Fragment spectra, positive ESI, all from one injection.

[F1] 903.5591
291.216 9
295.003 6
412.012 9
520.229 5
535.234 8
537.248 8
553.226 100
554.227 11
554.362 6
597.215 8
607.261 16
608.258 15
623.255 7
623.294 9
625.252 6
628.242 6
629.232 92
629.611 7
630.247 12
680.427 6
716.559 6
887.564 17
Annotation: Best ion formula, uncertain: C55H75N4O7+. A better scan would help confirm this. Elutes at 699 s.

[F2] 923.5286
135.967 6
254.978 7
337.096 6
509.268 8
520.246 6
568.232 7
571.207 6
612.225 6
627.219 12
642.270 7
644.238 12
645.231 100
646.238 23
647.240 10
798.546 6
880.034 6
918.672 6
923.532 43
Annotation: C55H72N4NaO7+; most likely C55H72N4O7 as [M+Na]+. No structure assigned. Elutes at 705 s.
Peaks:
337.096 = C22H13N2O2+
571.207 = C35H32NaO6+
627.219 = C35H32N4NaO6+
646.238 = C35H35N4NaO7+•
798.546 = C54H72NO4+
923.532 = C55H72N4NaO7+ precursor

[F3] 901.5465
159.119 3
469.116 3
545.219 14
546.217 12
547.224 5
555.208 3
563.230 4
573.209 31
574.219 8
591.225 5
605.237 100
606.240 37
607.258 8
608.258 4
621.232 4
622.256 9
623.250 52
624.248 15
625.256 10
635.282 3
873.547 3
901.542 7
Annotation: Tentatively C=Cc1c(C)c2cc3nc(c4c5[nH]c(cc6nc(cc1[nH]2)C(C=O)=C6CC)c(C)c5C(=O)C4(O)C(=O)OC)C(CCC(=O)OCC=C(C)CCCC(C)CCCC(C)CCCC(C)C)C3C or a related isomer (C55H72N4O7, [M+H]+). Likely class: Tetrapyrroles and derivatives. Elutes at 706 s.
Structure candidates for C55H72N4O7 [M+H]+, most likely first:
C=Cc1c(C)c2cc3nc(c4c5[nH]c(cc6nc(cc1[nH]2)C(C=O)=C6CC)c(C)c5C(=O)C4(O)C(=O)OC)C(CCC(=O)OCC=C(C)CCCC(C)CCCC(C)CCCC(C)C)C3C: 50%
not listed: 50%
Peaks:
545.219 = C33H29N4O4+
563.230 = C33H31N4O5+
574.219 = C36H32NO6+
591.225 = C34H31N4O6+
605.237 = C35H33N4O6+
607.258 = C35H35N4O6+
622.256 = C36H36N3O7+
623.250 = C35H35N4O7+
901.542 = C55H73N4O7+ precursor

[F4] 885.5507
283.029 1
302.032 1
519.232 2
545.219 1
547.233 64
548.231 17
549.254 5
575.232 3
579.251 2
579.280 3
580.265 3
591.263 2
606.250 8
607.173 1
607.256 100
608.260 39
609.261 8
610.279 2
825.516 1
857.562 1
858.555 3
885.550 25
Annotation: C55H73N4O6+; most likely C55H72N4O6 as [M+H]+. No structure assigned. Elutes at 722 s.
Structure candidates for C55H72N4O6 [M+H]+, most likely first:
C=CC1=C(C)C2=NC1=CC1=NC(=C(CC)C1=CO)C=c1[nH]c3c(c1C)C(=O)C(C(=O)OC)C=3C1=NC(=C2)C(C)C1CCC(=O)OCC=C(C)CCCC(C)CCCC(C)CCCC(C)C: 30%
C=CC1=C(C)C2=NC1=CC1=NC(=CC3=NC4=C(C5=NC(=C2)C(C)C5CCC(=O)OCC=C(C)CCCC(C)CCCC(C)CCCC(C)C)C(O)(C(=O)OC)C(=O)C4=C3C)C(CC)=C1C: 7%
C=CC1=C2C=C3N=C(C=c4[nH]c5c(c4C)C(=O)C(C(=O)OC)C=5C4=NC(=CC(=N2)C1=CO)C(C)C4CCC(=O)OCC=C(C)CCCC(C)CCCC(C)CCCC(C)C)C(CC)=C3C: 4%
not listed: 59%
Peaks:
547.233 = C33H31N4O4+
548.231 = C34H32N2O5+•
607.256 = C35H35N4O6+
885.550 = C55H73N4O6+ precursor

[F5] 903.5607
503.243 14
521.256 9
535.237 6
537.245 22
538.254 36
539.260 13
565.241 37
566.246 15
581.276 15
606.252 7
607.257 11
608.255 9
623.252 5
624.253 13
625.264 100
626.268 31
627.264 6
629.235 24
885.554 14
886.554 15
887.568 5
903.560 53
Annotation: C55H75N4O7+; most likely C55H74N4O7 as [M+H]+. No structure assigned. A better scan would help confirm this. Elutes at 725 s.
Structure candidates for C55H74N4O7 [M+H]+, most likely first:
C=Cc1c(C)c2cc3nc(c4c5nc(cc6[nH]c(cc1[nH]2)c(C)c6CC)C(C)=C5C(=O)OC4(O)C(=O)OC)C(CCC(=O)OCC=C(C)CCCC(C)CCCC(C)CCCC(C)C)C3C: 38%
not listed: 62%
Peaks:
521.256 = C32H33N4O3+
537.245 = C29H35N3O7+•
538.254 = C29H36N3O7+
565.241 = C33H33N4O5+
581.276 = C34H37N4O5+
607.257 = C35H35N4O6+
623.252 = C35H35N4O7+
625.264 = C35H37N4O7+
885.554 = C55H73N4O6+
903.560 = C55H75N4O7+ precursor

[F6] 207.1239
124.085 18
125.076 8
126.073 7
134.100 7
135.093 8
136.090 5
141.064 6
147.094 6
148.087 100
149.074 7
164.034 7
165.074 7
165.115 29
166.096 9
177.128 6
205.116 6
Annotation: C10H15N4O+; most likely C10H14N4O as [M+H]+. No structure assigned. A better scan would help confirm this. Elutes at 730 s.
Peaks:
148.087 = C8H10N3+

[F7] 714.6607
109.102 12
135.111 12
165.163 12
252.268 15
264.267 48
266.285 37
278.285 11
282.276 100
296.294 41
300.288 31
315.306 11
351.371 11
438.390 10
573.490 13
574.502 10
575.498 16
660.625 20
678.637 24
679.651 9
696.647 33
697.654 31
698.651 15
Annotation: The ion is C43H88NO6+. Likely class: Sphingolipids. A better scan would help confirm this. Elutes at 731 s.
Peaks:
109.102 = C8H13+
165.163 = C12H21+
252.268 = C17H34N+
266.285 = C18H36N+
278.285 = C19H36N+
296.294 = C19H38NO+
300.288 = C18H38NO2+
315.306 = C23H39+
574.502 = C33H68NO6+
660.625 = C43H82NO3+
678.637 = C43H84NO4+
696.647 = C43H86NO5+

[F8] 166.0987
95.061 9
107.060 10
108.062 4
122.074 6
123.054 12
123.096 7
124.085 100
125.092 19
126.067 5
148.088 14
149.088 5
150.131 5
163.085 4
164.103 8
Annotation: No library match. No formula scored well. Losses from the precursor: H2O to 148.088. Fragments with one fitting formula: 107.060 C6H7N2+, 95.061 C5H7N2+. Elutes at 732 s.

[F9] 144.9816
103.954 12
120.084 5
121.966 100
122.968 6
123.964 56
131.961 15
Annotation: Reads as inorganic or metal-containing ion. Elutes at 733 s.

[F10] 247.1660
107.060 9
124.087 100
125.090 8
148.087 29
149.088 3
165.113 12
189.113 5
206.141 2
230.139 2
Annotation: Best ion formula, uncertain: C12H19N6+. Elutes at 734 s.
Peaks:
107.060 = C6H7N2+
124.087 = C6H10N3+
148.087 = C8H10N3+
165.113 = C8H13N4+
189.113 = C10H13N4+

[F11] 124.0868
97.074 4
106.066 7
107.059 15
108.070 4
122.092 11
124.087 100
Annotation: C6H10N3+; most likely C6H9N3 as [M+H]+. No structure assigned. Elutes at 735 s.

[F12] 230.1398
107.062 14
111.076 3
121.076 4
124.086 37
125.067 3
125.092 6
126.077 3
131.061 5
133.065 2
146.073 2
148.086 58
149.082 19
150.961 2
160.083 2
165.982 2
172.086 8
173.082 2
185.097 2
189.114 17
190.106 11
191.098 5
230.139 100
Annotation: The ion is C12H16N5+. A better scan would help confirm this. Elutes at 737 s.
Peaks:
121.076 = C7H9N2+
124.086 = C6H10N3+
131.061 = C8H7N2+
148.086 = C8H10N3+
149.082 = C7H9N4+
173.082 = C9H9N4+
189.114 = C10H13N4+
230.139 = C12H16N5+ precursor

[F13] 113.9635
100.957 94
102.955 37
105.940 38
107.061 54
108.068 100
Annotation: Reads as inorganic or metal-containing ion. A better scan would help confirm this. Elutes at 746 s.

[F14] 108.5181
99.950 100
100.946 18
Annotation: Reads as inorganic or metal-containing ion. A better scan would help confirm this. Elutes at 747 s.

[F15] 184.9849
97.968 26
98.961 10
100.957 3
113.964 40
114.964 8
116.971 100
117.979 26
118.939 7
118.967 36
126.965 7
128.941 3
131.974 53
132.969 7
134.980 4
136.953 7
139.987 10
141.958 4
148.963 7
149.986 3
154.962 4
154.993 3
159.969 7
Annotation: Reads as inorganic or metal-containing ion. Elutes at 747 s.

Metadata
Organism or sample type: Atta texana
Acquired on: maXis
Study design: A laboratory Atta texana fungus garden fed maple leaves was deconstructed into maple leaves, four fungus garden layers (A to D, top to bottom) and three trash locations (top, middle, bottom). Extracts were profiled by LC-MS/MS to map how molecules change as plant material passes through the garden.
Run details: extract: dichloromethane-methanol (2:1); setting: fungus garden layer B; method: C18 reversed phase LC, maXis Q-TOF, ESI positive; material: fungus garden
Title: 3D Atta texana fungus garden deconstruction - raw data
